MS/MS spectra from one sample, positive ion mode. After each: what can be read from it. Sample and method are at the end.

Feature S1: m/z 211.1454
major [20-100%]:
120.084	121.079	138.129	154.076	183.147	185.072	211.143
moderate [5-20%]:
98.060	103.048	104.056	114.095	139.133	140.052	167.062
Ion formula C11H19N2O2+; adduct and structure open. This scan alone may not settle the call. Much of the strong signal is not assigned to this ion. It comes off at 2.9 min.

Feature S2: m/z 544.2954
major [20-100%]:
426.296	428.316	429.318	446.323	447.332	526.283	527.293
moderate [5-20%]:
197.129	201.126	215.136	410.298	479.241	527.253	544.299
Neutral losses: H2O to 526.283, H3PO4 to 446.323. No confident formula. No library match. It comes off at 3.1 min.

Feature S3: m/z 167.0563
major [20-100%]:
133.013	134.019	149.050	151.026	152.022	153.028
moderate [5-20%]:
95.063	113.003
Best ion formula, uncertain: C5H11O6+. This scan alone may not settle the call. Much of the strong signal is not assigned to this ion. It comes off at 3.1 min.

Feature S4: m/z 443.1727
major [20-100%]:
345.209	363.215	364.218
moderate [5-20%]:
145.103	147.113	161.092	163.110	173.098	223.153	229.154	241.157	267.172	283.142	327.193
Neutral losses: SO3 to 363.215. Candidate ion formulas, none certain: C22H27N4O4S+ (score 0.14, explains 86%). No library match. It comes off at 3.1 min.

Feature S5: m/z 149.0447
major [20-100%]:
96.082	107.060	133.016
Best ion formula, uncertain: C5H9O5+. Another ion of the same compound would help confirm this. Much of the strong signal is not assigned to this ion. It comes off at 3.2 min.

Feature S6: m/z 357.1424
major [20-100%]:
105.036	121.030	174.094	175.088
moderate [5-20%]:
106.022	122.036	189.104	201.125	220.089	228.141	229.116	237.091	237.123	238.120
Ion formula C19H21N2O5+; adduct and structure open. This scan alone may not settle the call. Much of the strong signal is not assigned to this ion. It comes off at 3.4 min.

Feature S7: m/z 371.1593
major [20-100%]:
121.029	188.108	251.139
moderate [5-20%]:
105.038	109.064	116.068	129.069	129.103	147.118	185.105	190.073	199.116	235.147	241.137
Best ion formula, uncertain: C20H23N2O5+. It comes off at 3.5 min.
Assigned peaks: 251.139 C13H19N2O3+; 235.147 C18H19+; 188.108 C12H14NO+; 147.118 C11H15+; 129.103 C6H13N2O+; 129.069 C10H9+; 121.029 C7H5O2+; 109.064 C7H9O+

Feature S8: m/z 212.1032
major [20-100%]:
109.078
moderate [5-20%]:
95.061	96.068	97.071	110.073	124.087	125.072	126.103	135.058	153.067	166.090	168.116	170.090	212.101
Ion formula C9H14N3O3+; adduct and structure open. Much of the strong signal is not assigned to this ion. It comes off at 3.5 min.

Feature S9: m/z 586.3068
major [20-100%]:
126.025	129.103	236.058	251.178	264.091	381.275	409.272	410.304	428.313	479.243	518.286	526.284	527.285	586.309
Neutral losses: C2H4O2 to 526.284. No confident formula. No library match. It comes off at 3.7 min.

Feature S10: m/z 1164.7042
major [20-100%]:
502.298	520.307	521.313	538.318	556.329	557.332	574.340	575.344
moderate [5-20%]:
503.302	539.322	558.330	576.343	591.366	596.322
Ion formula C58H106N3O16S2+; adduct and structure open. Another ion of the same compound would help confirm this. Much of the strong signal is not assigned to this ion. It comes off at 3.9 min.

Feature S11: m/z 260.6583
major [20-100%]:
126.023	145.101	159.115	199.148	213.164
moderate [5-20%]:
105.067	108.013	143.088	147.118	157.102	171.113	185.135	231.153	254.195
No confident formula. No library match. It comes off at 4.0 min.

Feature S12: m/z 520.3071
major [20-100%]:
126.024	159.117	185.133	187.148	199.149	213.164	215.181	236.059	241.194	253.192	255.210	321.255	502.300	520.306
Best ion formula, uncertain: C25H46NO10+. This spectrum alone may not be enough to confirm it. It comes off at 4.0 min.
Assigned peaks: 520.306 precursor; 502.300 C25H44NO9+ loss of H2O; 321.255 C24H33+; 255.210 C19H27+; 241.194 C18H25+; 215.181 C16H23+; 213.164 C16H21+; 199.149 C15H19+; 187.148 C14H19+; 185.133 C14H17+; 159.117 C12H15+

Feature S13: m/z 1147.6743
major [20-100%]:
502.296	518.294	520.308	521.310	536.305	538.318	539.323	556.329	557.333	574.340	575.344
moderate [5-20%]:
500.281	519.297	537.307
Ion formula C58H103N2O16S2+; adduct and structure open. Much of the strong signal is not assigned to this ion. It comes off at 4.1 min.

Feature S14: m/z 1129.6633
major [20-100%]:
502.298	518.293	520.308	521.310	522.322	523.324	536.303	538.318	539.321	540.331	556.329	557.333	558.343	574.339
Ion formula C58H101N2O15S2+; adduct and structure open. Another ion of the same compound would help confirm this. Much of the strong signal is not assigned to this ion. It comes off at 4.1 min.

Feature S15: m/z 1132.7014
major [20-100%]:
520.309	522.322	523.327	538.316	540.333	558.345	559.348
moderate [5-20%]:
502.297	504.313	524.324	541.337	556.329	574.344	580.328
Best ion formula, uncertain: C58H106N3O14S2+. Another ion of the same compound would help confirm this. Much of the strong signal is not assigned to this ion. It comes off at 4.2 min.

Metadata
Source given for the study: animalia
Instrument: maXis
Preparation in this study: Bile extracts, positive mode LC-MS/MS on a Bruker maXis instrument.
Material: bile
Method: positive mode LC-MS/MS, maXis
Data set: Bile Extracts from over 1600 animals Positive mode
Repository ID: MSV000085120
